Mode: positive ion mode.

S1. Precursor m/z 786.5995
184.0723	482	C5H15NO4P+
786.6030	999	C44H85NO8P+ precursor
-> Composition C44H85NO8P+; not identified further. Class: Glycerophospholipids. tR 117 s.

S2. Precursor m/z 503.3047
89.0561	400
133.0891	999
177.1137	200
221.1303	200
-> Ion formula probably C22H47O12+. Much of the strong signal is not assigned to this ion. tR 115 s.

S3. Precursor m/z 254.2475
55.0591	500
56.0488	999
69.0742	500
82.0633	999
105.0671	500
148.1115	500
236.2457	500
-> Composition C16H32NO+; not identified further. A better scan would help confirm this. Much of the strong signal is not assigned to this ion. tR 116 s.

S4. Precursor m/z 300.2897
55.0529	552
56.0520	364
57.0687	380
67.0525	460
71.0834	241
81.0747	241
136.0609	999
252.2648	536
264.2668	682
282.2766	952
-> Composition C18H38NO2+; not identified further. Much of the strong signal is not assigned to this ion. tR 112 s.

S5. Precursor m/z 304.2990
42.0316	26
44.0504	26
55.0570	26
58.0666	266
65.0346	26
65.0425	26
72.0773	26
91.0536	999	C7H7+
111.1164	53	C8H15+
212.2382	572	C14H30N+
-> Composition C21H38N+; not identified further. A better scan would help confirm this. tR 116 s.

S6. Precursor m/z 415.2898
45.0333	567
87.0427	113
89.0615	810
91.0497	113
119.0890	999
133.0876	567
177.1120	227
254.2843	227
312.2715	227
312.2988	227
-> Low-mass fragments fit 87.0427 C4H7O2+, 45.0333 C2H5O+. No confident formula. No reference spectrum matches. The spectrum may be mixed. tR 111 s.

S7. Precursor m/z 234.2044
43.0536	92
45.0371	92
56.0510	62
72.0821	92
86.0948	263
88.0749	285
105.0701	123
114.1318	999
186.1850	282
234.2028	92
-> Ion formula probably C12H28NO3+. This spectrum alone may not be enough to confirm it. Much of the strong signal is not assigned to this ion. tR 118 s.

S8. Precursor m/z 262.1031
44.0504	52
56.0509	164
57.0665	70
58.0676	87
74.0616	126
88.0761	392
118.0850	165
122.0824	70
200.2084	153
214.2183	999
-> Low-mass fragments fit 118.0850 C5H12NO2+, 88.0761 C4H10NO+, 44.0504 C2H6N+. No confident formula. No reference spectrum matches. The spectrum may be mixed. tR 116 s.

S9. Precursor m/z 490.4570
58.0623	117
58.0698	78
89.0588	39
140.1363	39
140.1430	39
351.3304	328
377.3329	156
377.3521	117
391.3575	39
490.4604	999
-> Low-mass fragments fit 140.1430 C9H18N+, 89.0588 C4H9O2+. No confident formula. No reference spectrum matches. tR 119 s.

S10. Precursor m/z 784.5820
86.0947	15
184.0759	609	C12H10NO+
725.4888	30
784.5935	999
-> Ion C44H83NO8P+, likely [M+H]+ of C44H82NO8P; structure open. tR 117 s.

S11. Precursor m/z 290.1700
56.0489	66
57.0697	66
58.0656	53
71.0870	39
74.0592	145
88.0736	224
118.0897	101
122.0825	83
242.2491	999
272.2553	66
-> Low-mass fragments fit 74.0592 C3H8NO+, 58.0656 C3H8N+, 57.0697 C4H9+, 56.0489 C3H6N+. No confident formula. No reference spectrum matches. The spectrum may be mixed. tR 112 s.

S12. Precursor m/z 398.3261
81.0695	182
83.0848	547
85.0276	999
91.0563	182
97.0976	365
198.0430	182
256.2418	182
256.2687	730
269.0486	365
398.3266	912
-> Ion formula probably C23H44NO4+. tR 116 s.

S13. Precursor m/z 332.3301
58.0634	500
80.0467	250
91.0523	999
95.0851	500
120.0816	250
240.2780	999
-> Low-mass fragments fit 120.0816 C8H10N+, 95.0851 C7H11+. No confident formula. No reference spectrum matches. tR 113 s.

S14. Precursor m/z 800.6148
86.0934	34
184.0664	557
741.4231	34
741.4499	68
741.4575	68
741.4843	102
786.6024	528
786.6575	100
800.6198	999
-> Ion formula probably C45H87NO8P+. tR 115 s.

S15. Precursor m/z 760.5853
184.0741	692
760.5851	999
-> Ion C42H83NO8P+, likely [M+H]+ of C42H82NO8P; structure open. A better scan would help confirm this. tR 120 s.

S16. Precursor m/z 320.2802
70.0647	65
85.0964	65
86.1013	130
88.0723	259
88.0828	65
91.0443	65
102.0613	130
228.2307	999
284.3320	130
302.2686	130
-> Mass differences fit H2O to 302.2686. Low-mass fragments fit 70.0647 C4H8N+. Ranked ion formulas (unconfirmed): C17H38NO4+ (25% of fragment height). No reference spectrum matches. tR 119 s.

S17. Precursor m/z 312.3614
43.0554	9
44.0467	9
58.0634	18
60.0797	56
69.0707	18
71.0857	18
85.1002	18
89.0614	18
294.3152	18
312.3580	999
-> Low-mass fragments fit 85.1002 C6H13+, 71.0857 C5H11+, 69.0707 C5H9+, 60.0797 C3H10N+, 43.0554 C3H7+. No confident formula. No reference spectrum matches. tR 117 s.

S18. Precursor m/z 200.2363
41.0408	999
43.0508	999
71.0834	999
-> Ion formula probably C13H30N+. Much of the strong signal is not assigned to this ion. tR 115 s.

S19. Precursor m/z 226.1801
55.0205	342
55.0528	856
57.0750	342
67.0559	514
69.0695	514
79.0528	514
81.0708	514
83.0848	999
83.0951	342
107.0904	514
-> Ion formula probably C13H24NO2+. Much of the strong signal is not assigned to this ion. tR 115 s.

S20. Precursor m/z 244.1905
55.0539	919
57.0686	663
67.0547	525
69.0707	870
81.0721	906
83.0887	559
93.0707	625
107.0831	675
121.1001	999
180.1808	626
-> Ion C13H26NO3+, likely [M+H]+ of C13H25NO3; structure open. tR 115 s.

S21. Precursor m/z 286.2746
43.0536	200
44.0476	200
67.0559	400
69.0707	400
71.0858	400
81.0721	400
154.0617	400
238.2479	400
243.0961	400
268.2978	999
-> Composition C17H36NO2+; not identified further. A better scan would help confirm this. Much of the strong signal is not assigned to this ion. The spectrum may be mixed. tR 113 s.

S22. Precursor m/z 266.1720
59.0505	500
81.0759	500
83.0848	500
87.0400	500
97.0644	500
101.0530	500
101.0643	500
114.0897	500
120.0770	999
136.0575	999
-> Composition C13H25NNaO3+; not identified further. This ion alone may not settle the call. Much of the strong signal is not assigned to this ion. tR 115 s.

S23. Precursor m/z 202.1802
44.0504	87	C2H6N+
57.0729	56
58.0666	33
62.0596	236	C2H8NO+
81.0708	41	C6H9+
84.0856	161
85.0691	123
102.0910	999	C5H12NO+
123.1140	41
202.1777	57	C11H24NO2+ precursor
-> Ion formula probably C11H24NO2+. This spectrum alone may not be enough to confirm it. tR 114 s.
Possible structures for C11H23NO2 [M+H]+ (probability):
  4-Hydroxy-1-(2-hydroxyethyl)-2,2,6,6-tetramethylpiperidine, CC1(C)CC(O)CC(C)(C)N1CCO (49%)
  1-(2-hydroxyethyl)-2,2,5,6-tetramethylpiperidin-4-ol, CC1C(O)CC(C)(C)N(CCO)C1C (3%)
  something else (48%)

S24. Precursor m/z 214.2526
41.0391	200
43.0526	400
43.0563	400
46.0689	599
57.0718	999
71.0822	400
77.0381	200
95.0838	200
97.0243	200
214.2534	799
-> Composition C14H32N+; not identified further. A better scan would help confirm this. Much of the strong signal is not assigned to this ion. tR 109 s.

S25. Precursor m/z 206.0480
42.0334	173	C2H4N+
57.9895	87
58.9944	999	C2H3S+
73.0133	87
86.9902	481	C3H3OS+
88.0379	173	C3H6NO2+
100.0202	260	C4H6NS+
100.0314	260
119.0107	173
160.0507	173
-> Ion C7H12NO4S+, likely [M+H]+ of C7H11NO4S; structure open. A better scan would help confirm this. tR 113 s.
Possible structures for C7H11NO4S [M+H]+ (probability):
  Dacisteine, CC(=O)NC(CSC(C)=O)C(=O)O (27%)
  something else (73%)

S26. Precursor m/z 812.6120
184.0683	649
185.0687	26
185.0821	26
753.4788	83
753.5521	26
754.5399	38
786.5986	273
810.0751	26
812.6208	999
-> Ion formula probably C46H87NO8P+. tR 113 s.

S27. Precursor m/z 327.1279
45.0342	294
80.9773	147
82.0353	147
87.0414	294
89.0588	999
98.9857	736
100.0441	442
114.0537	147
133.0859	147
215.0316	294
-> Low-mass fragments fit 89.0588 C4H9O2+, 45.0342 C2H5O+. No confident formula. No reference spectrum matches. The spectrum may be mixed. tR 109 s.

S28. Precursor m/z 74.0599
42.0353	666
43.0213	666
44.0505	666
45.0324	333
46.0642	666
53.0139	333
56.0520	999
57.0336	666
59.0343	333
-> Composition C3H8NO+; not identified further. A better scan would help confirm this. tR 109 s.

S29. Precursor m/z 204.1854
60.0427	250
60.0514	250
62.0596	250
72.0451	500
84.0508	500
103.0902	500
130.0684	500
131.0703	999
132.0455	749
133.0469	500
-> No confident formula. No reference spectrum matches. The spectrum may be mixed. tR 116 s.

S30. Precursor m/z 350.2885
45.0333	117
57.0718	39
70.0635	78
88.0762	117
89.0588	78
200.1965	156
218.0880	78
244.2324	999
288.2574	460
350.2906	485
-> Ion formula probably C18H40NO5+. A better scan would help confirm this. Much of the strong signal is not assigned to this ion. tR 109 s.

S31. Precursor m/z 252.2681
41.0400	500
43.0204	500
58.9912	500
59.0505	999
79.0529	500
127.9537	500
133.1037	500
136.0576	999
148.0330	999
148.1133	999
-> Ion formula probably C17H34N+. Possibly formed in the source. Much of the strong signal is not assigned to this ion. tR 112 s.

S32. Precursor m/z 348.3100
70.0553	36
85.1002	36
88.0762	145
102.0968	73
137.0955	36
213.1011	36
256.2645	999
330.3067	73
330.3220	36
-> Low-mass fragments fit 88.0762 C4H10NO+. Ranked ion formulas (unconfirmed): C19H42NO4+ (61% of fragment height). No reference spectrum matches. tR 112 s.

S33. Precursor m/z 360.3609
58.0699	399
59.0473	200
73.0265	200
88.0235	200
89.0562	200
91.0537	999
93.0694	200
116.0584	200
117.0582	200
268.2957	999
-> [M]+ of C25H46N; a weak lead is Cetalkonium, CCCCCCCCCCCCCCCC[N+](C)(C)Cc1ccccc1 or something close to it. Much of the strong signal is not assigned to this ion. The spectrum may be mixed. tR 111 s.

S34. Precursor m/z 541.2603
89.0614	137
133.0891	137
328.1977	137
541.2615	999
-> Composition C22H46KO12+; not identified further. This ion alone may not settle the call. tR 115 s.

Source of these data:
Sample origin: Homo sapiens
Mass spectrometer: ABI Sciex 6600 TripleTOF
This injection: material: Cultured cells; strain: PLC/PRF/5 (PLC) hepatocellular carcinoma cell line; genotype: wild type; chromatography: HILIC; ACQUITY UPLC BEH Amide (100 x 2.1mm,1.7um)
Study: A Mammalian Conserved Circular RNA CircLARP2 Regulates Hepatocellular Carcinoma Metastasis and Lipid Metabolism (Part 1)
